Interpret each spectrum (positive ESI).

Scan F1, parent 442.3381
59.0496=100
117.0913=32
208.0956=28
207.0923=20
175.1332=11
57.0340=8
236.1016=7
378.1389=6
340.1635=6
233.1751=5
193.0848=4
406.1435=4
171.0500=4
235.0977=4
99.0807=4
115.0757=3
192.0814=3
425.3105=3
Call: Likely PPG (7), CC(O)COC(C)COC(C)COC(C)COC(C)COC(C)COC(C)CO (C21H44O8, [M+NH4]+). Likely class: Organooxygen compounds. This scan alone may not settle the call. (p = 0.78). tR 3.7 min.
Chance of each structure for C21H44O8 [M+NH4]+: PPG (7), CC(O)COC(C)COC(C)COC(C)COC(C)COC(C)COC(C)CO, p=78% | CC(O)COCC(C)OCC(C)OCC(C)OCC(C)OCC(C)OCC(C)O, p=3% | not listed, p=19%
Assigned peaks: 57.0340 C3H5O+ | 59.0496 C3H7O+ | 117.0913 C6H13O2+ | 171.0500 C4H11O7+ | 175.1332 C9H19O3+ | 233.1751 C12H25O4+

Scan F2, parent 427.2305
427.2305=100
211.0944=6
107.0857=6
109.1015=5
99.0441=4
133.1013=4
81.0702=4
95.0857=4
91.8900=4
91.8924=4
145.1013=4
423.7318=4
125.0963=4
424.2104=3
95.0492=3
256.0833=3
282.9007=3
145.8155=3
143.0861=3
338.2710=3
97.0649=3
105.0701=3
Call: Ion formula probably C20H36NaO8+. (p = 0.74). tR 3.9 min.
Assigned peaks: 81.0702 C6H9+ | 95.0492 C6H7O+ | 95.0857 C7H11+ | 97.0649 C6H9O+ | 99.0441 C5H7O2+ | 105.0701 C8H9+ | 107.0857 C8H11+ | 109.1015 C8H13+ | 125.0963 C8H13O+ | 133.1013 C10H13+ | 143.0861 C11H11+ | 145.1013 C11H13+ | 211.0944 C9H16NaO4+ | 427.2305 C20H36NaO8+ precursor

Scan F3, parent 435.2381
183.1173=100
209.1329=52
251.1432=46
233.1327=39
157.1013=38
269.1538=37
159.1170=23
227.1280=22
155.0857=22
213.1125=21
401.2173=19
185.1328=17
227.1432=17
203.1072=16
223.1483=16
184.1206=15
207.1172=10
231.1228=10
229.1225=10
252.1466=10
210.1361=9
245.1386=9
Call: Ion C24H35O7+, likely [M+H]+ of C24H34O7; structure open. (p = 0.86). tR 3.9 min.
Chance of each structure: CCC(C)C(=O)OC1CC(C(=O)O)C=C2C=CC(C)C(CCC(O)CC(O)CC(=O)O)C21 as [M+H-H2O]+, p=13% | CCC(C)C(=O)OC1CC(C(=O)O)C=C2C=CC(C)C(CCC3CC(O)CC(=O)O3)C21 as [M+H]+ (in silico), p=8% | not listed, p=79%
Assigned peaks: 155.0857 C12H11+ | 157.1013 C12H13+ | 159.1170 C12H15+ | 183.1173 C14H15+ | 185.1328 C14H17+ | 203.1072 C13H15O2+ | 207.1172 C16H15+ | 209.1329 C16H17+ | 213.1125 C11H17O4+ | 223.1483 C17H19+ | 227.1280 C12H19O4+ | 227.1432 C16H19O+ | 229.1225 C15H17O2+ | 231.1228 C11H19O5+ | 233.1327 C18H17+ | 245.1386 C12H21O5+ | 269.1538 C18H21O2+

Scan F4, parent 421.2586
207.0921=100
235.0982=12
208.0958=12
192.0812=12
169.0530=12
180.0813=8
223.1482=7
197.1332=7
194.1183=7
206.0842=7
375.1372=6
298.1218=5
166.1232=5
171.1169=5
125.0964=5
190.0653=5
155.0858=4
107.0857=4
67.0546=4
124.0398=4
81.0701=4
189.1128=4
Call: Low-mass fragments fit 171.1169 C13H15+, 166.1232 C10H16NO+. tR 3.9 min.

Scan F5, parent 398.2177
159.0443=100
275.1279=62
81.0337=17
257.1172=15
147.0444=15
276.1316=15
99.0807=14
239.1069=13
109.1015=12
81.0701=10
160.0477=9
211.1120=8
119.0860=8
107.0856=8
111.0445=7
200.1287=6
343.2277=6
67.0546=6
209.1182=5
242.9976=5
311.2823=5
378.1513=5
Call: Ion formula probably C20H32NO7+. (p = 0.51). tR 3.9 min.
Assigned peaks: 67.0546 C5H7+ | 81.0337 C5H5O+ | 81.0701 C6H9+ | 99.0807 C6H11O+ | 107.0856 C8H11+ | 109.1015 C8H13+ | 111.0445 C6H7O2+ | 119.0860 C9H11+ | 147.0444 C9H7O2+ | 159.0443 C10H7O2+ | 200.1287 C10H18NO3+ | 209.1182 C12H17O3+ | 211.1120 C15H15O+

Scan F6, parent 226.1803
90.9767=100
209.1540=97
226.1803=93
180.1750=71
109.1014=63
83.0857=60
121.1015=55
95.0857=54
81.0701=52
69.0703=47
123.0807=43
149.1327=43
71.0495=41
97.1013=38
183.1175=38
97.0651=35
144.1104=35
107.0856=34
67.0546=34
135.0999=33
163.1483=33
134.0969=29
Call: Ion formula probably C13H24NO2+. (p = 0.84). tR 3.8 min.
Assigned peaks: 67.0546 C5H7+ | 69.0703 C5H9+ | 71.0495 C4H7O+ | 81.0701 C6H9+ | 83.0857 C6H11+ | 95.0857 C7H11+ | 97.0651 C6H9O+ | 97.1013 C7H13+ | 107.0856 C8H11+ | 109.1014 C8H13+ | 121.1015 C9H13+ | 123.0807 C8H11O+ | 149.1327 C11H17+ (loss of C2H7NO2) | 163.1483 C12H19+ (loss of CH5NO2) | 180.1750 C12H22N+ (loss of CH2O2) | 209.1540 C13H21O2+ (loss of NH3) | 226.1803 C13H24NO2+ precursor

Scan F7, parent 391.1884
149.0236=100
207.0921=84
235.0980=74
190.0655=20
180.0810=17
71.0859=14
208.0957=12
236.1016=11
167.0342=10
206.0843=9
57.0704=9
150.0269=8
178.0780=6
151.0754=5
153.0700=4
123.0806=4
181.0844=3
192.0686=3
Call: The ion is C21H23N6O2+. Another ion of the same compound would help confirm this. (p = 0.92). tR 3.7 min.
Assigned peaks: 57.0704 C4H9+ | 71.0859 C5H11+ | 151.0754 C9H11O2+ | 153.0700 C12H9+ | 180.0810 C13H10N+ | 190.0655 C14H8N+ | 207.0921 C14H11N2+ | 235.0980 C14H11N4+

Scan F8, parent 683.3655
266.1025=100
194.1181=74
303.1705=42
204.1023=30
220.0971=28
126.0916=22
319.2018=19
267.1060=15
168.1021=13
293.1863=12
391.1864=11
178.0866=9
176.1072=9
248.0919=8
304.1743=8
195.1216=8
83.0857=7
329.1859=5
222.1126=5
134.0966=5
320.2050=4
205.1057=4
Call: Low-mass fragments fit 126.0916 C7H12NO+, 83.0857 C6H11+. tR 3.8 min.

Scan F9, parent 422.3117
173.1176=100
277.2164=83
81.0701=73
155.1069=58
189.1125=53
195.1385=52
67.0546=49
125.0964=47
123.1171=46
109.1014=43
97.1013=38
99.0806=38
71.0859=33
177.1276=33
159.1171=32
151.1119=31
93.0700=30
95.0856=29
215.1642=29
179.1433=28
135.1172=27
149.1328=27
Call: Likely the lipid MG 18:1;O3 (C21H40O7, [M+NH4]+). (p = 0.84). tR 3.8 min.
Assigned peaks: 67.0546 C5H7+ | 71.0859 C5H11+ | 81.0701 C6H9+ | 93.0700 C7H9+ | 95.0856 C7H11+ | 97.1013 C7H13+ | 99.0806 C6H11O+ | 109.1014 C8H13+ | 123.1171 C9H15+ | 125.0964 C8H13O+ | 135.1172 C10H15+ | 149.1328 C11H17+ | 151.1119 C10H15O+ | 155.1069 C9H15O2+ | 159.1171 C12H15+ | 173.1176 C9H17O3+ | 177.1276 C12H17O+ | 179.1433 C12H19O+ | 189.1125 C9H17O4+ | 195.1385 C12H19O2+ | 215.1642 C12H23O3+ | 277.2164 C18H29O2+

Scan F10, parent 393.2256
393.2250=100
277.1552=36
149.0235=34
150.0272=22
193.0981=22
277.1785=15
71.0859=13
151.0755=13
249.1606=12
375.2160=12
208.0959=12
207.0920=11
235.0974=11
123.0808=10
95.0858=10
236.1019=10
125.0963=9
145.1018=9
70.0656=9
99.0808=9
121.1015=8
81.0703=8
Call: Mass differences fit H2O to 375.2160. Low-mass fragments fit 145.1018 C11H13+, 125.0963 C8H13O+, 123.0808 C8H11O+, 121.1015 C9H13+, 99.0808 C6H11O+, 95.0858 C7H11+, 81.0703 C6H9+, 71.0859 C5H11+, 70.0656 C4H8N+. tR 3.7 min.

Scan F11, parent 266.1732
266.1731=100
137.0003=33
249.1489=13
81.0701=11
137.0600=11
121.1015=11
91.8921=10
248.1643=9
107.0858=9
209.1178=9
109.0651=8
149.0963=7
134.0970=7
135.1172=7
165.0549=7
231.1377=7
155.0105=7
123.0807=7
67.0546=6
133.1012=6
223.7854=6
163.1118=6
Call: Ion C13H25NNaO3+, likely [M+Na]+ of C13H25NO3; structure open. Another ion of the same compound would help confirm this. (p = 0.78). tR 3.8 min.
Assigned peaks: 67.0546 C5H7+ | 81.0701 C6H9+ | 107.0858 C8H11+ | 109.0651 C7H9O+ | 121.1015 C9H13+ | 123.0807 C8H11O+ | 133.1012 C10H13+ | 134.0970 C9H12N+ | 135.1172 C10H15+ | 137.0600 C8H9O2+ | 149.0963 C10H13O+ | 163.1118 C11H15O+ | 266.1731 C13H25NNaO3+ precursor

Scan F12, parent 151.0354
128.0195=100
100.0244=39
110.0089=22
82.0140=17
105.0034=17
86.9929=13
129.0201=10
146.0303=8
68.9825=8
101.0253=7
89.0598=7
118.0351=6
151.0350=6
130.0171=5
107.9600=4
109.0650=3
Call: Likely magnesium adduct ion: MgC5H7N2O2+. (p = 0.79). tR 3.9 min.

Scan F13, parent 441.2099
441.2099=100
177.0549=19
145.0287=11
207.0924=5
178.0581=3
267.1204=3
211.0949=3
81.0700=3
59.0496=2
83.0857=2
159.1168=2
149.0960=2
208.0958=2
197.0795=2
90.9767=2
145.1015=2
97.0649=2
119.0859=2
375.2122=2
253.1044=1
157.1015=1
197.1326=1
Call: Ion C20H34NaO9+, likely [M+Na]+ of C20H34O9; structure open. This scan alone may not settle the call. (p = 0.88). tR 3.9 min.
Assigned peaks: 59.0496 C3H7O+ | 81.0700 C6H9+ | 83.0857 C6H11+ | 97.0649 C6H9O+ | 119.0859 C9H11+ | 145.0287 C9H5O2+ | 145.1015 C11H13+ | 149.0960 C10H13O+ | 157.1015 C12H13+ | 159.1168 C12H15+ | 177.0549 C10H9O3+ | 197.0795 C8H14NaO4+ | 197.1326 C15H17+ | 211.0949 C9H16NaO4+ | 253.1044 C11H18NaO5+ | 267.1204 C12H20NaO5+ | 441.2099 C20H34NaO9+ precursor

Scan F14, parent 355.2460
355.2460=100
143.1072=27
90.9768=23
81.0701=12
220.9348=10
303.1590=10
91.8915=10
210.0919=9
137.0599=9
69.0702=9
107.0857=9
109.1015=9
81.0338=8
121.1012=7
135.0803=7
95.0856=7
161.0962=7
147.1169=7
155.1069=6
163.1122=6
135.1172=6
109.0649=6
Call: Low-mass fragments fit 155.1069 C9H15O2+, 147.1169 C11H15+, 143.1072 C8H15O2+, 135.1172 C10H15+, 121.1012 C9H13+, 109.1015 C8H13+, 109.0649 C7H9O+, 107.0857 C8H11+, 95.0856 C7H11+, 81.0701 C6H9+, 81.0338 C5H5O+, 69.0702 C5H9+. tR 3.8 min.

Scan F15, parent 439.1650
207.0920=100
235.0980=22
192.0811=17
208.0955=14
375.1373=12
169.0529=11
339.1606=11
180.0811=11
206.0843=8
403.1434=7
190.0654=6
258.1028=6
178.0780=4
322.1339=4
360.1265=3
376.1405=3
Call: Tentatively CC(O)CCc1nc(Cl)c(CO)n1Cc1ccc(-c2ccccc2-c2nn[nH]n2)cc1 or a related isomer (C22H23ClN6O2, [M+H]+). (p = 0.52). tR 3.7 min.
Chance of each structure for C22H23ClN6O2 [M+H]+: CC(O)CCc1nc(Cl)c(CO)n1Cc1ccc(-c2ccccc2-c2nn[nH]n2)cc1, p=41% | CCCC(O)c1nc(Cl)c(CO)n1Cc1ccc(-c2ccccc2-c2nn[nH]n2)cc1, p=6% | not listed, p=53%
Assigned peaks: 169.0529 C8H10ClN2+ | 180.0811 C13H10N+ | 190.0654 C14H8N+ | 192.0811 C14H10N+ | 207.0920 C14H11N2+ | 235.0980 C14H11N4+ | 258.1028 C17H12N3+ | 339.1606 C22H19N4+ | 403.1434 C22H20ClN6+ (loss of 2 H2O)

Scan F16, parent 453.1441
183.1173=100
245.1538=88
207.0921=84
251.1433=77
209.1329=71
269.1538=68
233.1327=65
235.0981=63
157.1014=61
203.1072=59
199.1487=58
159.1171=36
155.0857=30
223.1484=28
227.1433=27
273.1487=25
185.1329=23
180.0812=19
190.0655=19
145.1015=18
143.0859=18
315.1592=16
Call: Ion C22H22ClN6O3+, likely [M+H]+ of C22H21ClN6O3; structure open. This scan alone may not settle the call. (p = 0.86). tR 3.8 min.
Assigned peaks: 143.0859 C11H11+ | 145.1015 C11H13+ | 155.0857 C12H11+ | 157.1014 C12H13+ | 159.1171 C12H15+ | 180.0812 C13H10N+ | 183.1173 C14H15+ | 185.1329 C14H17+ | 190.0655 C14H8N+ | 199.1487 C15H19+ | 203.1072 C13H15O2+ | 207.0921 C14H11N2+ | 209.1329 C16H17+ | 223.1484 C17H19+ | 227.1433 C16H19O+ | 233.1327 C18H17+ | 235.0981 C14H11N4+ | 251.1433 C18H19O+ | 269.1538 C18H21O2+

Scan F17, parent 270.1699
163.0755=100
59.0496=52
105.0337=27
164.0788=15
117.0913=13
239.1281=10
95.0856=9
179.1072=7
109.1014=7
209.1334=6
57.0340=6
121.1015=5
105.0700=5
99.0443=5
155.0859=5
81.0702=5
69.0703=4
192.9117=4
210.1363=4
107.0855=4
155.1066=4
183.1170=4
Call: Formula candidates: C14H24NO4+, score 0.18. Mass differences fit CH5N to 239.1281. Low-mass fragments fit 121.1015 C9H13+, 117.0913 C6H13O2+, 109.1014 C8H13+, 105.0700 C8H9+, 99.0443 C5H7O2+, 95.0856 C7H11+, 59.0496 C3H7O+, 57.0340 C3H5O+. tR 3.9 min.

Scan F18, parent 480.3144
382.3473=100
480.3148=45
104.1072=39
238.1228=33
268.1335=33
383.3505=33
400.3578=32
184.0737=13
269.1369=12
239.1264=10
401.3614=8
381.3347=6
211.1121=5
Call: Ion formula probably C27H46NO4S+. This scan alone may not settle the call. (p = 0.79). tR 3.7 min.
Assigned peaks: 104.1072 C5H14NO+ | 184.0737 C9H12O4+• | 211.1121 C15H15O+ | 238.1228 C16H16NO+ | 382.3473 C27H44N+ (loss of H2O4S) | 400.3578 C27H46NO+ (loss of SO3) | 480.3148 C27H46NO4S+ precursor

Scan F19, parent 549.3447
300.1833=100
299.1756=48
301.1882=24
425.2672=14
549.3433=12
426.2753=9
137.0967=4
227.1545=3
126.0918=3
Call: Ion C32H45N4O4+, likely [M+H]+ of C32H44N4O4; structure open. This scan alone may not settle the call. (p = 0.84). tR 3.8 min.
Assigned peaks: 137.0967 C9H13O+ | 299.1756 C18H23N2O2+ | 300.1833 C18H24N2O2+• | 425.2672 C25H35N3O3+• | 426.2753 C25H36N3O3+ | 549.3433 C32H45N4O4+ precursor

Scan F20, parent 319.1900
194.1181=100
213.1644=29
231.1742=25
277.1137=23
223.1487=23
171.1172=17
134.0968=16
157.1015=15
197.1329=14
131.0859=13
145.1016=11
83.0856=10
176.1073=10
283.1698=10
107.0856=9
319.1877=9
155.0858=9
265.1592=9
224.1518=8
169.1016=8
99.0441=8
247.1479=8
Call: Ion formula probably C19H27O4+. Another ion of the same compound would help confirm this. (p = 0.81). tR 3.8 min.
Assigned peaks: 83.0856 C6H11+ | 99.0441 C5H7O2+ | 107.0856 C8H11+ | 131.0859 C10H11+ | 145.1016 C11H13+ | 155.0858 C12H11+ | 157.1015 C12H13+ | 169.1016 C13H13+ | 171.1172 C13H15+ | 197.1329 C15H17+ | 213.1644 C16H21+ | 223.1487 C17H19+ (loss of C2H8O4) | 231.1742 C16H23O+ (loss of C3H4O3) | 247.1479 C19H19+ (loss of H8O4) | 265.1592 C19H21O+ (loss of 3 H2O) | 283.1698 C19H23O2+ (loss of 2 H2O) | 319.1877 C19H27O4+ precursor

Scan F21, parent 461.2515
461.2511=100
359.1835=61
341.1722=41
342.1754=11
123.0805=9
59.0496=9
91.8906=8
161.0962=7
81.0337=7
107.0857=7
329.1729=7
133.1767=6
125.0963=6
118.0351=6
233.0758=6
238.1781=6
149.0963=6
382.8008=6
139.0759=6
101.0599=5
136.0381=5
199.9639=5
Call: Ion formula probably C24H38NaO7+. (p = 0.80). tR 3.8 min.
Chance of each structure for C24H38O7 [M+Na]+: CCC(C)C(=O)OC1CC(OC)C=C2C=CC(C)C(CCC(O)CC(O)CC(=O)O)C21, p=15% | CCC(C)C(=O)OC1CC(CO)C=C2C=CC(C)C(CCC(O)CC(O)CC(=O)O)C21, p=13% | CCC(C)C(=O)OC1CC(O)C=C2C=CC(C)C(CCC(O)CC(O)CC(=O)O)C21C, p=9% | CCC(C)C(=O)OC1CC(C)C(O)C2=CC(O)C(C)C(CCC3CC(O)CC(=O)O3)C21, p=9% | CCC(C)C(=O)OC1CC(O)C=C2C=CC(C)C(CCC(CC(O)CC(=O)O)OC)C21, p=6% | not listed, p=48%
Assigned peaks: 59.0496 C3H7O+ | 81.0337 C5H5O+ | 101.0599 C5H9O2+ | 107.0857 C8H11+ | 123.0805 C8H11O+ | 125.0963 C8H13O+ | 139.0759 C8H11O2+ | 149.0963 C10H13O+ | 161.0962 C11H13O+ | 329.1729 C18H26NaO4+ | 341.1722 C19H26NaO4+ | 359.1835 C19H28NaO5+ | 461.2511 C24H38NaO7+ precursor

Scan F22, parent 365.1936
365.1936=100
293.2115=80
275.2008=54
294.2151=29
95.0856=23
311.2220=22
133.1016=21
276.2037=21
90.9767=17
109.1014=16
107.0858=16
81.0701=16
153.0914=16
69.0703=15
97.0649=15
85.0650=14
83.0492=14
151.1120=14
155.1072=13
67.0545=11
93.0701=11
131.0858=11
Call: Low-mass fragments fit 155.1072 C9H15O2+, 151.1120 C10H15O+, 133.1016 C10H13+, 131.0858 C10H11+, 109.1014 C8H13+, 107.0858 C8H11+, 97.0649 C6H9O+, 95.0856 C7H11+, 93.0701 C7H9+, 85.0650 C5H9O+, 83.0492 C5H7O+, 81.0701 C6H9+, 69.0703 C5H9+, 67.0545 C5H7+. tR 3.8 min.

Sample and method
Organism or sample type: Homo sapiens
Instrument: Q Exactive
Study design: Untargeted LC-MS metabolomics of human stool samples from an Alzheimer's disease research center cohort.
Material: stool
Dataset: U19 Stanford ADRC Samples
